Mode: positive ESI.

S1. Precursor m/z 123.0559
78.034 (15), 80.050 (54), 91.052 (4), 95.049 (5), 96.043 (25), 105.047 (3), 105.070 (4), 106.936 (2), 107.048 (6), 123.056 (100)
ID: Likely Nicotinamide, NC(=O)c1cccnc1 (C6H6N2O, [M+H]+). Likely class: Pyridines and derivatives. Confidence 0.88. RT 2.7 min.
Candidates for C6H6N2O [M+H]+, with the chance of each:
  Nicotinamide, NC(=O)c1cccnc1 88%
  none of these 12%
Fragment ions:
  123.056 = precursor
  96.043 = C5H6NO+ (HCN lost)
  80.050 = C5H6N+ (HNCO lost)
  78.034 = C5H4N+ (CH3NO lost)

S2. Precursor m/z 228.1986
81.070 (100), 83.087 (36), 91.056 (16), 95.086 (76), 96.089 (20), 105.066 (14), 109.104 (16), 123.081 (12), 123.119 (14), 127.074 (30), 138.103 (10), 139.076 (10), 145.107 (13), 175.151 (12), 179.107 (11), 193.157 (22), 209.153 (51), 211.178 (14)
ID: Ion formula C13H26NO2+; adduct and structure open. This scan alone may not settle the call. Confidence 0.95. RT 2.6 min.
Fragment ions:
  193.157 = C13H21O+ (H2O + NH3 lost)
  127.074 = C7H11O2+
  123.119 = C9H15+
  123.081 = C8H11O+
  95.086 = C7H11+
  91.056 = C7H7+
  83.087 = C6H11+
  81.070 = C6H9+

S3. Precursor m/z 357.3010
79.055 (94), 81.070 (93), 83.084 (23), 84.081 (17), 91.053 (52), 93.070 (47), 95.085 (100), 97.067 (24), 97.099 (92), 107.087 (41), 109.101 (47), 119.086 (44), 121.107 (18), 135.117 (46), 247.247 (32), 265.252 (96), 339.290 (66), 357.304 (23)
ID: Mass differences fit H2O to 339.290. Low-mass fragments fit 107.087 C8H11+, 97.099 C7H13+, 97.067 C6H9O+, 84.081 C5H10N+, 83.084 C6H11+. Ranked ion formulas (unconfirmed): C22H37N4+ (score 0.12, explains 74%). RT 3.8 min.

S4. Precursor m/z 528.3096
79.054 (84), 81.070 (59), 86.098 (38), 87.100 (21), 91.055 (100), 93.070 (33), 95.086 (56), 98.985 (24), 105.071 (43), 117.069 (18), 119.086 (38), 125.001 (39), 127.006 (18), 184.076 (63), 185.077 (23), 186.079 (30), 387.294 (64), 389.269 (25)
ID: Ion formula C27H47NO7P+; adduct and structure open. Likely class: Glycerophospholipids. This scan alone may not settle the call. Confidence 0.95. RT 3.0 min.
Fragment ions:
  389.269 = C24H37O4+
  387.294 = C25H39O3+
  119.086 = C9H11+
  117.069 = C9H9+
  105.071 = C8H9+
  98.985 = H4O4P+
  95.086 = C7H11+
  93.070 = C7H9+
  91.055 = C7H7+
  86.098 = C5H12N+
  81.070 = C6H9+
  79.054 = C6H7+

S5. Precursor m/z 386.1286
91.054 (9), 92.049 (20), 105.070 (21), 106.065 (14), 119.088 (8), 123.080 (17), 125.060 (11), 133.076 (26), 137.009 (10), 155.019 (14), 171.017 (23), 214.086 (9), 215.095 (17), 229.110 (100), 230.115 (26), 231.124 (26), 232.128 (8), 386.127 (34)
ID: Likely formula C18H19N5O3S ([M+H]+, ion C18H20N5O3S+). Confidence 0.77. RT 2.7 min.
Fragment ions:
  386.127 = precursor
  231.124 = C12H15N4O+
  214.086 = C13H12NO2+
  155.019 = C4H3N4O3+
  137.009 = C4HN4O2+
  133.076 = C8H9N2+
  125.060 = C7H9O2+
  123.080 = C8H11O+
  106.065 = C7H8N+
  105.070 = C8H9+
  92.049 = C6H6N+
  91.054 = C7H7+

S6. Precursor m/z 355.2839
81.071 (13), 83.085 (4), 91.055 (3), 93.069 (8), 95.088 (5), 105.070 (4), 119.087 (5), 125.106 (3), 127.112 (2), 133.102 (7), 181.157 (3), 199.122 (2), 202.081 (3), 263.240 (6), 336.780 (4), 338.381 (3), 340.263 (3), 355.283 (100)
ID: Best ion formula, uncertain: C21H39O4+. Confidence 0.55. RT 3.6 min.
Fragment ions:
  263.240 = C18H31O+ (C3H8O3 lost)
  181.157 = C12H21O+
  133.102 = C10H13+
  127.112 = C8H15O+
  119.087 = C9H11+
  105.070 = C8H9+
  93.069 = C7H9+
  91.055 = C7H7+
  83.085 = C6H11+
  81.071 = C6H9+

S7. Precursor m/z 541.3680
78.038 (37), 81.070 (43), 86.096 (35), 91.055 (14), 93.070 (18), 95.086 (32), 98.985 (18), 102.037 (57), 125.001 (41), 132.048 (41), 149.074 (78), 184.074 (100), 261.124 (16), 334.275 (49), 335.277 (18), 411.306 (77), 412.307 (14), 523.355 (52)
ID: Mass differences fit H2O to 523.355. Ranked ion formulas (unconfirmed): C29H53N2O5S+ (score 0.52, explains 93%). Top candidate: [M+H]+ of C29H52N2O5S. Under C29H53N2O5S+: fragments: 523.355 C29H51N2O4S+, 149.074 C5H13N2OS+, 132.048 C5H10NOS+, 102.037 C4H8NS+, 95.086 C7H11+, 93.070 C7H9+, 91.055 C7H7+, 86.096 C5H12N+, 81.070 C6H9+, 78.038 C2H8NS+. RT 3.6 min.

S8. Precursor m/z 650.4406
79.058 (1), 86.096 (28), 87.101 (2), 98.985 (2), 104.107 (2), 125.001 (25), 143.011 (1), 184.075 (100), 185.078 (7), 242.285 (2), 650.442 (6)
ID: A weak lead: PC 25:1;O, C33H65NO9P, [M]+. Confidence 0.70. RT 3.4 min.
Fragment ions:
  650.442 = precursor
  86.096 = C5H12N+

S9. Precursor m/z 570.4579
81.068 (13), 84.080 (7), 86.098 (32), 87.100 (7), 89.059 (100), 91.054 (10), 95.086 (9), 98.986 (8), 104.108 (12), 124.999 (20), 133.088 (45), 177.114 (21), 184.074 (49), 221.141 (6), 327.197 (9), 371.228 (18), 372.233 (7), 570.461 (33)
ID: Low-mass fragments fit 104.108 C5H14NO+, 89.059 C4H9O2+, 86.098 C5H12N+, 84.080 C5H10N+. RT 3.5 min.

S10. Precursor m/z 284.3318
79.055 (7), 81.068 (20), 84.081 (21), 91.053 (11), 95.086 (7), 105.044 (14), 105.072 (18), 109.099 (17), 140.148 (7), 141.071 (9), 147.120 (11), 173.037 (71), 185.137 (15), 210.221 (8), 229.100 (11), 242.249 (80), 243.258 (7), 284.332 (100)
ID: Low-mass fragments fit 84.081 C5H10N+. RT 3.6 min.

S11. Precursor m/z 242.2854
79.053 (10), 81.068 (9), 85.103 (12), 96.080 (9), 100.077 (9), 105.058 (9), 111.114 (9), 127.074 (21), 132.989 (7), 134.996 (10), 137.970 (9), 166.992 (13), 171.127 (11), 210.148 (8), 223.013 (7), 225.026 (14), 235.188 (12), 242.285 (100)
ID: Best ion formula, uncertain: C16H36N+. This scan alone may not settle the call. RT 3.7 min.

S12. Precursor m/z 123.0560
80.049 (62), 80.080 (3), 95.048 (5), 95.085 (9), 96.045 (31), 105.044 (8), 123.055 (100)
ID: Likely Nicotinamide, NC(=O)c1cccnc1 (C6H6N2O, [M+H]+). Likely class: Pyridines and derivatives. Confidence 0.87. RT 3.2 min.
Candidates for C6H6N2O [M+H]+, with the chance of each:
  Nicotinamide, NC(=O)c1cccnc1 87%
  Isonicotinamide, NC(=O)c1ccncc1 5%
  none of these 8%
Fragment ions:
  123.055 = precursor
  105.044 = C6H5N2+ (H2O lost)
  96.045 = C5H6NO+ (HCN lost)
  80.049 = C5H6N+ (HNCO lost)

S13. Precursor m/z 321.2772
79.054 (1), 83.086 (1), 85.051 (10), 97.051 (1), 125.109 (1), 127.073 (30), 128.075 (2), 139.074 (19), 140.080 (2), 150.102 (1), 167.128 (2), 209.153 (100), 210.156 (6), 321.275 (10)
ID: Best ion formula, uncertain: C21H37O2+. This scan alone may not settle the call. Confidence 0.76. RT 2.7 min.
Candidates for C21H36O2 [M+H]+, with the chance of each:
  pregnanediol, CC(O)C1CCC2C3CCC4CC(O)CCC4(C)C3CCC12C 16%
  none of these 84%
Fragment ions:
  321.275 = precursor
  209.153 = C13H21O2+
  139.074 = C8H11O2+

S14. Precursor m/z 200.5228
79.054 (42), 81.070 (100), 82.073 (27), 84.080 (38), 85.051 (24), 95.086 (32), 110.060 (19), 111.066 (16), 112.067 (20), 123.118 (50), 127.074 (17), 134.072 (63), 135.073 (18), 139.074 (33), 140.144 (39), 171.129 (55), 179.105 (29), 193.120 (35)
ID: No confident match or formula. RT 2.7 min.

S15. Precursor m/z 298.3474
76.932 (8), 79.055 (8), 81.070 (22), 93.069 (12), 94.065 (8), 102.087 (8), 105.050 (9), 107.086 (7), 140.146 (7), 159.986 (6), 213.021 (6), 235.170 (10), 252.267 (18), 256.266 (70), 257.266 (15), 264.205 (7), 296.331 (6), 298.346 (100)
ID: Best ion formula, uncertain: C20H44N+. This scan alone may not settle the call. RT 3.7 min.

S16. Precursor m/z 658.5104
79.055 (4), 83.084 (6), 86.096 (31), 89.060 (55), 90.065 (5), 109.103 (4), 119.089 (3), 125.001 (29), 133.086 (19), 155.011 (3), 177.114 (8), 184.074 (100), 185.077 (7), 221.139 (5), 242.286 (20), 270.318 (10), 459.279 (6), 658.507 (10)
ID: Low-mass fragments fit 89.060 C4H9O2+, 86.096 C5H12N+, 83.084 C6H11+. RT 3.5 min.

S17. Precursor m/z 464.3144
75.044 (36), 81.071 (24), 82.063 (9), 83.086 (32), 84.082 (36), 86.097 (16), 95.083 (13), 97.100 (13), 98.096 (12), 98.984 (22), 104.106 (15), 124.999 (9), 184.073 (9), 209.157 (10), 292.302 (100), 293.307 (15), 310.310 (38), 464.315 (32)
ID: Likely formula C23H46NO6P ([M+H]+, ion C23H47NO6P+). Likely class: Glycerophospholipids. Confidence 0.82. RT 3.2 min.
Fragment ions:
  464.315 = precursor
  310.310 = C20H40NO+
  292.302 = C20H38N+
  104.106 = C5H14NO+
  98.984 = H4O4P+
  98.096 = C6H12N+
  97.100 = C7H13+
  86.097 = C5H12N+
  84.082 = C5H10N+
  83.086 = C6H11+
  81.071 = C6H9+
  75.044 = C3H7O2+

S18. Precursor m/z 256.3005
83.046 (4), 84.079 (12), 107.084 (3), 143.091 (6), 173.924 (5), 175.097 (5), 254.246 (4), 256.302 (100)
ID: Best ion formula, uncertain: C17H38N+. RT 3.2 min.

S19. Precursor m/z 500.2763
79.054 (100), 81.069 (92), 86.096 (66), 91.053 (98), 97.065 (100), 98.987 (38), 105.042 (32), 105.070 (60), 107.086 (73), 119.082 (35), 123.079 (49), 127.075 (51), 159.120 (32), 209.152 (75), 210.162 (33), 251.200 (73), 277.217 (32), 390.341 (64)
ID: Best ion formula, uncertain: C25H43NO7P+. This scan alone may not settle the call. Confidence 0.79. RT 2.7 min.
Fragment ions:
  277.217 = C18H29O2+
  251.200 = C16H27O2+
  209.152 = C13H21O2+
  127.075 = C7H11O2+
  123.079 = C8H11O+
  107.086 = C8H11+
  105.070 = C8H9+
  97.065 = C6H9O+
  91.053 = C7H7+
  86.096 = C5H12N+
  81.069 = C6H9+
  79.054 = C6H7+

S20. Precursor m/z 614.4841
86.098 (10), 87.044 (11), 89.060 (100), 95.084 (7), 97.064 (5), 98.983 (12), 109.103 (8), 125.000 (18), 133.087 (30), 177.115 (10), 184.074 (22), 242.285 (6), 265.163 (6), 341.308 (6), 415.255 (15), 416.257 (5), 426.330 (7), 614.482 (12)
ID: Best ion formula, uncertain: C31H68NO10+. Confidence 0.58. RT 3.5 min.
Candidates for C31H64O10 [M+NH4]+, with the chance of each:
  CCCCCCCCCCCCCOCCOCCOCCOCCOCCOCCOCCOCCOCCO 22%
  none of these 78%
Fragment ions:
  614.482 = precursor
  415.255 = C18H39O10+
  265.163 = C12H25O6+
  242.285 = C16H36N+
  133.087 = C6H13O3+
  109.103 = C8H13+
  97.064 = C6H9O+
  95.084 = C7H11+
  89.060 = C4H9O2+
  87.044 = C4H7O2+

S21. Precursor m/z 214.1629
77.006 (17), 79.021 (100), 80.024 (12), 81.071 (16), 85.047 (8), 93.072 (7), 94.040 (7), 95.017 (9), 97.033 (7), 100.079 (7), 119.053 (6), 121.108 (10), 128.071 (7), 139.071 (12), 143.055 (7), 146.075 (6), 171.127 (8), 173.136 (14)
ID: Low-mass fragments fit 81.071 C6H9+. RT 2.6 min.

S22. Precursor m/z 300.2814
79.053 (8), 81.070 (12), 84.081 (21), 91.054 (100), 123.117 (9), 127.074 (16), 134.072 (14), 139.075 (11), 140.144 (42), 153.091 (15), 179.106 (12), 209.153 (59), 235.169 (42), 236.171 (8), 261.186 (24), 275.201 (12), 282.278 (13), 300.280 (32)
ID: Low-mass fragments fit 84.081 C5H10N+. RT 2.9 min.

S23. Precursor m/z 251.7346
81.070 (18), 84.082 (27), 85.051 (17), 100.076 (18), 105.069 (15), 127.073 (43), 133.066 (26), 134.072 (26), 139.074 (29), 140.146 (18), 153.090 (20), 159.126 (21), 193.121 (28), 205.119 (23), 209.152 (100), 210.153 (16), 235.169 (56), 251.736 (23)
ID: Unassigned. RT 2.7 min.

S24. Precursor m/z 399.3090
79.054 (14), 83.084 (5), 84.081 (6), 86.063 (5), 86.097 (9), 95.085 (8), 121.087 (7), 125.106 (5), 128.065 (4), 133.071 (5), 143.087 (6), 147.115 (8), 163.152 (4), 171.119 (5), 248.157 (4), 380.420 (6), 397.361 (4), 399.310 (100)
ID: Low-mass fragments fit 86.097 C5H12N+, 84.081 C5H10N+, 83.084 C6H11+. RT 3.5 min.

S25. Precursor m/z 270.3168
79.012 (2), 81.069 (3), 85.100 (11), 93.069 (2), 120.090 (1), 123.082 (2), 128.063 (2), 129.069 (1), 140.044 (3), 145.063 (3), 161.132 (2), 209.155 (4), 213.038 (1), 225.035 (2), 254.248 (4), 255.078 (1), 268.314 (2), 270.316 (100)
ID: Best ion formula, uncertain: C18H40N+. RT 3.5 min.

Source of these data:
Sample origin: Mus musculus
Mass spectrometer: maXis
Data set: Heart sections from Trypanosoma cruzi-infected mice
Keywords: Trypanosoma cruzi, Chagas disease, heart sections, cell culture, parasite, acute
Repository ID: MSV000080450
